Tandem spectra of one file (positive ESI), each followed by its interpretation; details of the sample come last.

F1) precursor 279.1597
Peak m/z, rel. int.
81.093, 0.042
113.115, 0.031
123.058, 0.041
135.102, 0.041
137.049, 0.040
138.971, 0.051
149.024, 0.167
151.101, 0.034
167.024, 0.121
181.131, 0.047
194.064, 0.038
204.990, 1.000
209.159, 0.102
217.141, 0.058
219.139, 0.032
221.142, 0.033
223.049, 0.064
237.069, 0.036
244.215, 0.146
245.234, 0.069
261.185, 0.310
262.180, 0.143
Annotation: The ion is C16H23O4+. This scan alone may not settle the call. Much of the strong signal is not assigned to this ion. RT = 2303 s

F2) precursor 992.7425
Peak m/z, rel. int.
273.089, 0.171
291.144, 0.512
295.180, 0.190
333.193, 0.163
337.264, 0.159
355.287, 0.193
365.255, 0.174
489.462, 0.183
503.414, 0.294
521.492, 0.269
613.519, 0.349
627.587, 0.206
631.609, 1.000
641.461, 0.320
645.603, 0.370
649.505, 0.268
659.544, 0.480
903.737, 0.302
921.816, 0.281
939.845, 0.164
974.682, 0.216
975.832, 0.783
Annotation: Best ion formula, uncertain: C57H102NO12+. This scan alone may not settle the call. RT = 2308 s

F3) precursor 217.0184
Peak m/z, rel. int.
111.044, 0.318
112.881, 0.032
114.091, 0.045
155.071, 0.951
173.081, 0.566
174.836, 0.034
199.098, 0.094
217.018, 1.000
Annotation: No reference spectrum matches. No formula scored well. Low-mass fragments fit 111.044 C6H7O2+. RT = 2308 s

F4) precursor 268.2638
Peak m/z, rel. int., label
95.085, 0.035, C7H11+
97.101, 0.043, C7H13+
111.117, 0.023, C8H15+
114.091, 0.032, C6H12NO+
121.101, 0.027, C9H13+
123.117, 0.022, C9H15+
128.107, 0.031, C7H14NO+
128.954, 0.034, 
135.117, 0.038, C10H15+
136.062, 0.028, 
139.112, 0.021, C9H15O+
142.123, 0.024, C8H16NO+
149.133, 0.034, 
163.148, 0.030, 
170.155, 0.018, C10H20NO+
177.164, 0.020, 
198.186, 0.019, C12H24NO+
212.202, 0.018, C13H26NO+
227.926, 0.047, 
233.227, 0.178, C17H29+
251.237, 0.171, C17H31O+
268.264, 1.000, C17H34NO+ precursor
Annotation: A weak lead: FA 17:1 amide, C17H33NO, [M+H]+. RT = 2309 s

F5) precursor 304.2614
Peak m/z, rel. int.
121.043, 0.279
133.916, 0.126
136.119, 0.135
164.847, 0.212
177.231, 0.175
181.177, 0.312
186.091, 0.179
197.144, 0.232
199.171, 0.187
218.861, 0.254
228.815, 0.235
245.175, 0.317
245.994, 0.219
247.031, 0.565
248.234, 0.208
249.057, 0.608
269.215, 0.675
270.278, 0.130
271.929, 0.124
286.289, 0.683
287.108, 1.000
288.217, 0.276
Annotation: Best ion formula, uncertain: C18H35NNaO+. Another ion of the same compound would help confirm this. Much of the strong signal is not assigned to this ion. RT = 2320 s

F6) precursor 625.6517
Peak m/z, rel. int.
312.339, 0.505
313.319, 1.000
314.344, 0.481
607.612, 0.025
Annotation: Best ion formula, uncertain: C40H83N2O2+. The selected precursor is its M+2 isotope peak. RT = 2344 s

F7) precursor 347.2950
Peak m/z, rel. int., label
93.070, 0.153, C7H9+
95.085, 0.227, C7H11+
107.085, 0.182, C8H11+
109.101, 0.175, C8H13+
119.086, 0.089, C9H11+
121.101, 0.660, C9H13+
123.117, 0.091, C9H15+
133.101, 0.093, C10H13+
135.117, 0.354, C10H15+
147.118, 0.074, C11H15+
149.133, 0.178, C11H17+
163.149, 0.140, C12H19+
177.164, 0.188, C13H21+
189.164, 0.077, C14H21+
191.180, 0.176, C14H23+
205.195, 0.249, C15H25+
219.211, 0.076, C16H27+
235.171, 0.075, 
249.185, 0.130, C16H25O2+
263.201, 0.179, C17H27O2+
315.269, 0.112, C22H35O+
347.295, 1.000, C23H39O2+ precursor
Annotation: A weak lead: FA 22:4 methyl ester, C23H38O2, [M+H]+. RT = 2361 s

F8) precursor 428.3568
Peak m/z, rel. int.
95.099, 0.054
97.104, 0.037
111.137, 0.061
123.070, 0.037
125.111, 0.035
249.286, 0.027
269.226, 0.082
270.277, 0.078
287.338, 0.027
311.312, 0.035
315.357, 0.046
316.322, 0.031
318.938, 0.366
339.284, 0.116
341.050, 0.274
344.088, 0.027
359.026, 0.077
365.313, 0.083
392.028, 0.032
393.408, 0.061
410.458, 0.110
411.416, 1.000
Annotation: The ion is C25H50NO2S+. This scan alone may not settle the call. Much of the strong signal is not assigned to this ion. RT = 2364 s

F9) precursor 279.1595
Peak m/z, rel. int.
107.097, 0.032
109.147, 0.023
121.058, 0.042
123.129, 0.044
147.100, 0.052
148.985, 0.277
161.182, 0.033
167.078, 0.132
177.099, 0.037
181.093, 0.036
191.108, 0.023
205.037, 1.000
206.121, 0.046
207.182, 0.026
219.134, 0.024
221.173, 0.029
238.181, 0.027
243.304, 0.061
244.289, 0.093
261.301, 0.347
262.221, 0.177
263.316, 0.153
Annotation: The ion is C16H23O4+. This scan alone may not settle the call. Much of the strong signal is not assigned to this ion. RT = 2370 s

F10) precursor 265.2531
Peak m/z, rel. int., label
95.085, 0.149, C7H11+
97.065, 0.066, C6H9O+
97.101, 0.166, C7H13+
107.086, 0.040, C8H11+
109.101, 0.122, C8H13+
111.081, 0.068, C7H11O+
111.117, 0.101, C8H15+
121.101, 0.102, C9H13+
123.117, 0.065, C9H15+
125.096, 0.040, C8H13O+
135.117, 0.138, C10H15+
137.133, 0.037, C10H17+
139.112, 0.036, C9H15O+
149.133, 0.092, C11H17+
151.148, 0.038, C11H19+
163.148, 0.052, C12H19+
165.164, 0.032, C12H21+
177.165, 0.043, C13H21+
222.977, 0.214, 
223.979, 0.170, 
247.243, 0.206, C18H31+
265.253, 1.000, C18H33O+ precursor
Annotation: The ion is C18H33O+. Class: Fatty Acyls. RT = 2370 s

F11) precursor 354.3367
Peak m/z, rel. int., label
102.055, 0.026, 
103.075, 0.081, C5H11O2+
284.332, 1.000, C19H42N+
Annotation: C22H44NO2+; most likely C22H43NO2 as [M+H]+. No structure assigned. RT = 2377 s

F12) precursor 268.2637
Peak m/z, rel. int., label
95.085, 0.026, C7H11+
97.101, 0.052, C7H13+
100.075, 0.020, C5H10NO+
109.101, 0.023, C8H13+
111.117, 0.032, C8H15+
114.091, 0.041, C6H12NO+
121.102, 0.029, C9H13+
123.117, 0.021, C9H15+
128.107, 0.037, C7H14NO+
128.953, 0.020, 
135.117, 0.039, C10H15+
136.062, 0.032, 
137.133, 0.020, C10H17+
139.112, 0.021, C9H15O+
142.122, 0.023, C8H16NO+
149.133, 0.048, 
163.148, 0.028, 
227.926, 0.060, 
233.227, 0.179, C17H29+
237.921, 0.035, 
251.237, 0.183, C17H31O+
268.264, 1.000, C17H34NO+ precursor
Annotation: A weak lead: FA 17:1 amide, C17H33NO, [M+H]+. RT = 2381 s

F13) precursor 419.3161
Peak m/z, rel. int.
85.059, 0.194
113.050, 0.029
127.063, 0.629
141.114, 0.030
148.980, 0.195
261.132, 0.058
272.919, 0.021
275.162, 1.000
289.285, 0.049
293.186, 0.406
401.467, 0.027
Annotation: Best ion formula, uncertain: C26H43O4+. This scan alone may not settle the call. Much of the strong signal is not assigned to this ion. RT = 2384 s

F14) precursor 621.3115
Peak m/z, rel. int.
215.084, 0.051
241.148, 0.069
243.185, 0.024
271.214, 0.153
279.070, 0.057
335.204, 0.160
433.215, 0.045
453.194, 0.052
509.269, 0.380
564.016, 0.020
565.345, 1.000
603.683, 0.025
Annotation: The ion is C33H51O7P2+. This scan alone may not settle the call. Much of the strong signal is not assigned to this ion. RT = 2395 s

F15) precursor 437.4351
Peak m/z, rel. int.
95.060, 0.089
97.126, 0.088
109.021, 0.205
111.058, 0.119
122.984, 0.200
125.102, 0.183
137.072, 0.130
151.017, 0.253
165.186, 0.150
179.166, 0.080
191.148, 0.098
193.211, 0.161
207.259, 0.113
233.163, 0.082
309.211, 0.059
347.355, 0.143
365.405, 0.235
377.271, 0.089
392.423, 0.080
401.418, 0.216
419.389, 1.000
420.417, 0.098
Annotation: The ion is C29H57O2+. This scan alone may not settle the call. Much of the strong signal is not assigned to this ion. RT = 2399 s

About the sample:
Sample origin: Homo sapiens
Mass spectrometer: LTQ Orbitrap Velos
Study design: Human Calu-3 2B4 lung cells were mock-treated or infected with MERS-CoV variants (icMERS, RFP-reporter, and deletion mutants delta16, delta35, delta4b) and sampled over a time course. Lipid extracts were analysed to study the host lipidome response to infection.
Treatment: icMERS-CoV infection
Time: 3 hours
Method: lipidomics, positive mode
Material: Calu-3 2B4 cells
Title: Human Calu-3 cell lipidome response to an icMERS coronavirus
